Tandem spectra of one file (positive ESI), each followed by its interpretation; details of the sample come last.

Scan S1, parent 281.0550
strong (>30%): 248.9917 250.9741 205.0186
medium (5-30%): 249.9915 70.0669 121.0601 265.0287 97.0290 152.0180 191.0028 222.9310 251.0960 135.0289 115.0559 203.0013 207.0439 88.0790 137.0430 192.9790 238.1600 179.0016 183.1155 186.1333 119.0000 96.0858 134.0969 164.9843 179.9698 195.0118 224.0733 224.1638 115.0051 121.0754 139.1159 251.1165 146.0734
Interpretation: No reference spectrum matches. No formula scored well. Small ions: 97.0290 C5H5O2+. tR 11.3 min.

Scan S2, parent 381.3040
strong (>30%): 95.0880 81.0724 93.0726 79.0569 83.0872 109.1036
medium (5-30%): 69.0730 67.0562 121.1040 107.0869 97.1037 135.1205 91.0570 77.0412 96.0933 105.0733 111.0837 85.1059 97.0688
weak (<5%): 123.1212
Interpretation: Ion C23H41O4+, likely [M+H]+ of C23H40O4; structure open. Some main peaks are unassigned, so the spectrum may be mixed. tR 11.4 min.

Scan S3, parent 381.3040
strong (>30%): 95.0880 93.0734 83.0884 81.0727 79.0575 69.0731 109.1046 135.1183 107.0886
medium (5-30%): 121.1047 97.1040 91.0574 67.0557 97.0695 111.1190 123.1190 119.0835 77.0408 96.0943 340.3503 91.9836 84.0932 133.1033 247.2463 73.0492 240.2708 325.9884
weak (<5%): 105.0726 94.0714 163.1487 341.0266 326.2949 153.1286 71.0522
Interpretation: Ion C23H41O4+, likely [M+H]+ of C23H40O4; structure open. Some main peaks are unassigned, so the spectrum may be mixed. tR 11.4 min.

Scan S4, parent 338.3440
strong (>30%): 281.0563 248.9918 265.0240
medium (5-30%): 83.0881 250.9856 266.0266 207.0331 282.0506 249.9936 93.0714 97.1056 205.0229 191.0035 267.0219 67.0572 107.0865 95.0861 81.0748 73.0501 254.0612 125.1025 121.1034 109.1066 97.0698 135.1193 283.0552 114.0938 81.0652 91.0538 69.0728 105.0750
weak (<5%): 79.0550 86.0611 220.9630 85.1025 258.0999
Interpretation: Composition C22H44NO+; not identified further. This scan alone may not settle the call. Some main peaks are unassigned, so the spectrum may be mixed. tR 11.3 min.

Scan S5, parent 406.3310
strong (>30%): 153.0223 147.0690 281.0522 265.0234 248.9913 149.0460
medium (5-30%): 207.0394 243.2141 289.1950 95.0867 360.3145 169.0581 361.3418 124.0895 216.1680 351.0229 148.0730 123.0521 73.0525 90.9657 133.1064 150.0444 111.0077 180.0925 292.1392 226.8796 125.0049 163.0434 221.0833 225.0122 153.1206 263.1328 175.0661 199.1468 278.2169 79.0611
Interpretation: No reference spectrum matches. No formula scored well. Small ions: 111.0077 C5H3O3+, 95.0867 C7H11+. tR 11.3 min.

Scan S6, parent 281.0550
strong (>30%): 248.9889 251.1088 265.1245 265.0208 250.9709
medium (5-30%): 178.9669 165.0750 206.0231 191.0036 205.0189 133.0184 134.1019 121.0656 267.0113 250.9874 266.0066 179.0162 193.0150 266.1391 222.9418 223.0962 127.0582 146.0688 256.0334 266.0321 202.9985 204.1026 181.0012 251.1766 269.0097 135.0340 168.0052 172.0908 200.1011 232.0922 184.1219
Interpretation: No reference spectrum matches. No formula scored well. Losses from the precursor: C2H5NO2 to 206.0231. tR 11.3 min.

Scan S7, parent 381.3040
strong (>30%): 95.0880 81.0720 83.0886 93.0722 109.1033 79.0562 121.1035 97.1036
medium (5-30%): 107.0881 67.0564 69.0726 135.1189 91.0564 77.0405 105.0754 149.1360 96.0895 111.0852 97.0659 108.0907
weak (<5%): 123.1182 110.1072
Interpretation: Ion C23H41O4+, likely [M+H]+ of C23H40O4; structure open. Some main peaks are unassigned, so the spectrum may be mixed. tR 11.4 min.

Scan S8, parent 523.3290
strong (>30%): 463.3052 [C25H44NaO6+] 381.3018 403.2837 [C23H40NaO4+] 464.3084
medium (5-30%): 523.3274 [precursor] 365.2685 [C20H38NaO4+] 382.3046 265.2557 [C18H33O+] 159.0675 181.0503 [C9H9O4+] 404.2870 135.1197
weak (<5%): 247.2466 121.1050
Interpretation: [M+Na]+ of C27H48O8; a weak lead is 2,3-diacetyloxypropyl 12-acetyloxyoctadecanoate, CCCCCCC(CCCCCCCCCCC(=O)OCC(COC(C)=O)OC(C)=O)OC(C)=O or something close to it. Confidence 0.51. tR 11.4 min.
Structure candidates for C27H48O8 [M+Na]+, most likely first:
2,3-diacetyloxypropyl 12-acetyloxyoctadecanoate, CCCCCCC(CCCCCCCCCCC(=O)OCC(COC(C)=O)OC(C)=O)OC(C)=O: 0.37
1,3-diacetyloxypropan-2-yl 12-acetyloxyoctadecanoate, CCCCCCC(CCCCCCCCCCC(=O)OC(COC(C)=O)COC(C)=O)OC(C)=O: 0.07
CCCCCCCC(CCCCCCCCCC(=O)OCC(COC(C)=O)OC(C)=O)OC(C)=O: 0.06
2,3-diacetyloxypropyl 3-acetyloxyoctadecanoate, CCCCCCCCCCCCCCCC(CC(=O)OCC(COC(C)=O)OC(C)=O)OC(C)=O: 0.03
none of these: 0.47

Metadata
Instrument: Xevo G2 Q-Tof
Preparation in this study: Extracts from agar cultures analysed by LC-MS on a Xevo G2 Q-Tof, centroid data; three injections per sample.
Run type: medium control
Medium: LB
Project: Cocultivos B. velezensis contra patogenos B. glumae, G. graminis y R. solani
Keywords: coculture
